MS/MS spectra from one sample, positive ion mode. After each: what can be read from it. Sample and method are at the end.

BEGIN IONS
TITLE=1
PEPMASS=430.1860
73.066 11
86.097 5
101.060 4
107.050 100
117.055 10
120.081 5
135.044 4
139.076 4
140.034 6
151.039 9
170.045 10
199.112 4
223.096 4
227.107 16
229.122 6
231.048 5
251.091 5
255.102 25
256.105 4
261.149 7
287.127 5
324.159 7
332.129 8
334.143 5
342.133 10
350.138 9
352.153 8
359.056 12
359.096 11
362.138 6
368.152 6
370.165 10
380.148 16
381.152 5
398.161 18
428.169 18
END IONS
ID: Likely metal adduct ion. (p = 0.55). Eluted at 2.6 min.

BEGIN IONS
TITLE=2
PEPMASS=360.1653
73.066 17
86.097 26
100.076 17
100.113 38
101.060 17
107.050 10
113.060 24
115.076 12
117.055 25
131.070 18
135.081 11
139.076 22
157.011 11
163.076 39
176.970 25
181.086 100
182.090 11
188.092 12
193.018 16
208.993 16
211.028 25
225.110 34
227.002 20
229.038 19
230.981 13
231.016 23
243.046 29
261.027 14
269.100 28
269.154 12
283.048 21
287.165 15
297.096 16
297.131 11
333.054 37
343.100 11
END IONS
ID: Best ion formula, uncertain: C16H26NO8+. (p = 0.60). Eluted at 2.7 min.
Peak assignments: 297.096 = C14H17O7+; 188.092 = C8H14NO4+; 181.086 = C10H13O3+; 163.076 = C10H11O2+; 139.076 = C8H11O2+; 135.081 = C9H11O+; 131.070 = C6H11O3+; 117.055 = C5H9O3+; 115.076 = C6H11O2+; 113.060 = C6H9O2+; 107.050 = C7H7O+; 101.060 = C5H9O2+; 73.066 = C4H9O+

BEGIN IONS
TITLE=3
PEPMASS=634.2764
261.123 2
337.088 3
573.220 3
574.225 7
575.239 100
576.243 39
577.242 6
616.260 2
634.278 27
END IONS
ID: Candidate ion formulas, none certain: C37H41NNaO7+ (score 0.09, explains 76%). Eluted at 2.7 min.

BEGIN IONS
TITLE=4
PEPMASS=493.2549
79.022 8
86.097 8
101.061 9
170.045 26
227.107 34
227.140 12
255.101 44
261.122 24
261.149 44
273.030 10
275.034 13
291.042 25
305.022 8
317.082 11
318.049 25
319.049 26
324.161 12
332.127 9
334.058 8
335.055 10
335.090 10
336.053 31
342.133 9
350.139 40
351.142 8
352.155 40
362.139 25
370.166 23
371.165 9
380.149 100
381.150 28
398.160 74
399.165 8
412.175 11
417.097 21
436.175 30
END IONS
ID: Candidate ion formulas, none certain: C25H37N2O8+ (score 0.15, explains 65%). Low-mass fragments fit 101.061 C5H9O2+, 86.097 C5H12N+. Eluted at 2.7 min.

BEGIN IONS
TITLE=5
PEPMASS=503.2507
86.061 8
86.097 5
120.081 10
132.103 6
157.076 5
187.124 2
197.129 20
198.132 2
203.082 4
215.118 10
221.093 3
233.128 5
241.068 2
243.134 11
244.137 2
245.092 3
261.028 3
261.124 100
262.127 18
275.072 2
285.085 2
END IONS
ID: Low-mass fragments fit 132.103 C6H14NO2+, 120.081 C8H10N+, 86.097 C5H12N+, 86.061 C4H8NO+. Eluted at 2.7 min.

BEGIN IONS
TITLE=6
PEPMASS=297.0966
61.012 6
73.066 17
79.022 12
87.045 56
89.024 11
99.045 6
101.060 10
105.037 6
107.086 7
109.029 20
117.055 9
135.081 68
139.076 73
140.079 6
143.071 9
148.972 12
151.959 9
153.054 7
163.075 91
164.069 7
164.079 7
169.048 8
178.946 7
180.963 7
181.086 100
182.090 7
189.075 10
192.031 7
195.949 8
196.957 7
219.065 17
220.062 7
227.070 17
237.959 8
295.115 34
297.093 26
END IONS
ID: Candidate ion formulas, none certain: C14H17O7+ (score 0.84, explains 82%). If C14H17O7+: fragment formulas: 219.065 C12H11O4+, 189.075 C8H13O5+, 181.086 C10H13O3+, 163.075 C10H11O2+, 148.972 C3HO7+, 143.071 C7H11O3+, 139.076 C8H11O2+, 135.081 C9H11O+, 117.055 C5H9O3+, 109.029 C6H5O2+, 107.086 C8H11+, 101.060 C5H9O2+, 99.045 C5H7O2+, 89.024 C3H5O3+, 87.045 C4H7O2+, 73.066 C4H9O+. Eluted at 2.7 min.

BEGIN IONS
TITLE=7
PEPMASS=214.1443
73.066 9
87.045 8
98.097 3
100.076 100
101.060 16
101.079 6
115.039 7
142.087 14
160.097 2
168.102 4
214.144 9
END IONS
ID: Best ion formula, uncertain: C11H20NO3+. (p = 0.77). Eluted at 2.7 min.
Peak assignments: 214.144 = C11H20NO3+ (precursor); 142.087 = C7H12NO2+; 115.039 = C5H7O3+; 101.060 = C5H9O2+; 100.076 = C5H10NO+; 87.045 = C4H7O2+; 73.066 = C4H9O+

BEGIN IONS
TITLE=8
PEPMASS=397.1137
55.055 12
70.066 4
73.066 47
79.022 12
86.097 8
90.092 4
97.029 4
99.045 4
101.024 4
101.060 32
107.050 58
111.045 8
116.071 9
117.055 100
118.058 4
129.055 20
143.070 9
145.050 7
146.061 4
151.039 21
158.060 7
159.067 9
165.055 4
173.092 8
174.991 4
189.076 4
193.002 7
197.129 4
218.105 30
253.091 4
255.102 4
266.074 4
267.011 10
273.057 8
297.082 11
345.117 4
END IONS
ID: Low-mass fragments fit 173.092 C7H13N2O3+, 129.055 C6H9O3+, 117.055 C5H9O3+, 116.071 C5H10NO2+, 111.045 C6H7O2+, 107.050 C7H7O+, 101.060 C5H9O2+, 86.097 C5H12N+, 73.066 C4H9O+, 55.055 C4H7+. Eluted at 2.7 min.

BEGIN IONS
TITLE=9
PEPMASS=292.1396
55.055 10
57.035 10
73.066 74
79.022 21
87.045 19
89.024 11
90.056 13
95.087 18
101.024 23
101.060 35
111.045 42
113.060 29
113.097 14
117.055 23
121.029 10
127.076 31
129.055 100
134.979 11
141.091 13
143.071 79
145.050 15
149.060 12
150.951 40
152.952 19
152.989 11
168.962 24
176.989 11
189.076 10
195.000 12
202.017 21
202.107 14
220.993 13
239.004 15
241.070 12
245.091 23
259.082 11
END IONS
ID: Candidate ion formulas, none certain: C12H22NO7+ (score 0.54, explains 74%). If C12H22NO7+: main product ions: 202.107 C9H16NO4+, 189.076 C8H13O5+, 149.060 C9H9O2+, 145.050 C6H9O4+, 143.071 C7H11O3+, 141.091 C8H13O2+, 129.055 C6H9O3+, 127.076 C7H11O2+, 121.029 C7H5O2+, 117.055 C5H9O3+, 113.097 C7H13O+, 113.060 C6H9O2+, 111.045 C6H7O2+, 101.060 C5H9O2+, 101.024 C4H5O3+, 95.087 C7H11+, 90.056 C3H8NO2+, 89.024 C3H5O3+, 87.045 C4H7O2+, 73.066 C4H9O+, 57.035 C3H5O+, 55.055 C4H7+. Eluted at 2.7 min.

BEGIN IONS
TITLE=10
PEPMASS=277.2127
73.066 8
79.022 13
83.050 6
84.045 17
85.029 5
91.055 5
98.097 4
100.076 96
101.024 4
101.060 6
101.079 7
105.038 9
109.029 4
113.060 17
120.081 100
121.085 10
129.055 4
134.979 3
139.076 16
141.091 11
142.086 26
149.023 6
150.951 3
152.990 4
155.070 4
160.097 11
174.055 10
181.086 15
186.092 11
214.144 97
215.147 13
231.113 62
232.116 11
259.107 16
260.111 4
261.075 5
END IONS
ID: Candidate ion formulas, none certain: C13H29N2O4+ (score 0.18, explains 59%). Low-mass fragments fit 101.060 C5H9O2+, 100.076 C5H10NO+, 83.050 C5H7O+, 73.066 C4H9O+. Eluted at 2.7 min.

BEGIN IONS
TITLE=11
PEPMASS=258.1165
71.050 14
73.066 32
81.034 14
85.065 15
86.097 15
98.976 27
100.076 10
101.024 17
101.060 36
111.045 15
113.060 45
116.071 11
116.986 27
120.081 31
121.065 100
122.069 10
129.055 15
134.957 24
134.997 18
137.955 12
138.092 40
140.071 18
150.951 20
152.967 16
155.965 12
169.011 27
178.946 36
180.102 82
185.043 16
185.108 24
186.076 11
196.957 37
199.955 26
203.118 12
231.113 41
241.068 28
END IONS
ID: Low-mass fragments fit 129.055 C6H9O3+, 120.081 C8H10N+, 116.071 C5H10NO2+, 111.045 C6H7O2+, 101.060 C5H9O2+, 101.024 C4H5O3+, 100.076 C5H10NO+, 86.097 C5H12N+, 85.065 C5H9O+, 81.034 C5H5O+, 73.066 C4H9O+, 71.050 C4H7O+. Possible markers: 120.081 (phenylalanine immonium), 86.097 (leucine or isoleucine immonium). Eluted at 2.8 min.

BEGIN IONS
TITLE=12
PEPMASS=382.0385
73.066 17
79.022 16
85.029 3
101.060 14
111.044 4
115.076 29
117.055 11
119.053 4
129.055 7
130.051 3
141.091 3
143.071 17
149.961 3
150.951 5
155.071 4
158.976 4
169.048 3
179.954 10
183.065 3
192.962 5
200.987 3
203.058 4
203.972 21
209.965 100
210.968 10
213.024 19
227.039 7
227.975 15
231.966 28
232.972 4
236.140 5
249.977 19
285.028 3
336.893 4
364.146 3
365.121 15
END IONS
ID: Low-mass fragments fit 143.071 C7H11O3+, 117.055 C5H9O3+, 101.060 C5H9O2+, 73.066 C4H9O+. Eluted at 2.8 min.

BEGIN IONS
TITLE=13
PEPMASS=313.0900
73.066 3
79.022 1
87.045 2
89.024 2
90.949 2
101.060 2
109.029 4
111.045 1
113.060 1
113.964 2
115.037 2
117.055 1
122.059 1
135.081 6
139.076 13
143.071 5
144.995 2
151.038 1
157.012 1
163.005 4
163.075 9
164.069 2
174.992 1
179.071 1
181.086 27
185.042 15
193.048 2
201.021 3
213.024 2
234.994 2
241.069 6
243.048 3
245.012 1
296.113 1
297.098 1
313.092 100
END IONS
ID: Best ion formula, uncertain: C12H18NaO8+. Another ion of the same compound would help confirm this. (p = 0.70). Eluted at 2.8 min.
Peak assignments: 313.092 = C12H18NaO8+ (precursor); 243.048 = C8H12NaO7+; 241.069 = C9H14NaO6+; 193.048 = C8H10NaO4+; 185.042 = C6H10NaO5+; 181.086 = C10H13O3+; 179.071 = C10H11O3+; 163.075 = C10H11O2+; 157.012 = C4H6NaO5+; 151.038 = C6H8NaO3+; 143.071 = C7H11O3+; 139.076 = C8H11O2+; 135.081 = C9H11O+; 117.055 = C5H9O3+; 115.037 = C3H8NaO3+; 113.060 = C6H9O2+; 111.045 = C6H7O2+; 109.029 = C6H5O2+; 101.060 = C5H9O2+; 89.024 = C3H5O3+; 87.045 = C4H7O2+; 73.066 = C4H9O+

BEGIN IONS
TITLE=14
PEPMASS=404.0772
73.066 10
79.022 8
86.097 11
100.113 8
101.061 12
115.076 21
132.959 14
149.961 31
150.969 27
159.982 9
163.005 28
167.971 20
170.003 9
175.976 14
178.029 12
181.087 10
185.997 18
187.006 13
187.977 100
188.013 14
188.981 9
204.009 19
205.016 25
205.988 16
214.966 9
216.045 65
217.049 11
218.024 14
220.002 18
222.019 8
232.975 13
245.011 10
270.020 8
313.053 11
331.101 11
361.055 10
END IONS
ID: Reads as iron adduct ion (FeC16H23NO6Na+). (p = 0.75). Eluted at 2.8 min.

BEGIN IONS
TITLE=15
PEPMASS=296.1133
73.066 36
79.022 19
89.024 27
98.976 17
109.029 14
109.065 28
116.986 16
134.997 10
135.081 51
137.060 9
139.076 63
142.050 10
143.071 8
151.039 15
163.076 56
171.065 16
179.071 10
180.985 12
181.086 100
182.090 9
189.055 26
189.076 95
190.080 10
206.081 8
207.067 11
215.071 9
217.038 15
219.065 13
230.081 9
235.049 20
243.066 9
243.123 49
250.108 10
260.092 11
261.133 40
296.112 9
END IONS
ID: Best ion formula, uncertain: C14H18NO6+. A better scan would help confirm this. (p = 0.55). Eluted at 2.9 min.
Peak assignments: 296.112 = C14H18NO6+ (precursor); 260.092 = C14H14NO4+; 250.108 = C13H16NO4+; 243.066 = C14H11O4+; 235.049 = C11H9NO5+•; 230.081 = C13H12NO3+; 219.065 = C12H11O4+; 217.038 = C11H7NO4+•; 215.071 = C13H11O3+; 206.081 = C11H12NO3+; 189.076 = C8H13O5+; 189.055 = C11H9O3+; 181.086 = C10H13O3+; 179.071 = C10H11O3+; 171.065 = C8H11O4+; 163.076 = C10H11O2+; 151.039 = C8H7O3+; 143.071 = C7H11O3+; 142.050 = C6H8NO3+; 139.076 = C8H11O2+; 137.060 = C8H9O2+; 135.081 = C9H11O+; 109.065 = C7H9O+; 109.029 = C6H5O2+; 89.024 = C3H5O3+; 73.066 = C4H9O+

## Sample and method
Organism: Fusarium fujikuroi
Instrument: Q Exactive
Sample: material: culture extract; medium: low-nitrogen ICI medium (6 mM NH4NO3); treatment: unconditioned medium control
Data set: Fusarium
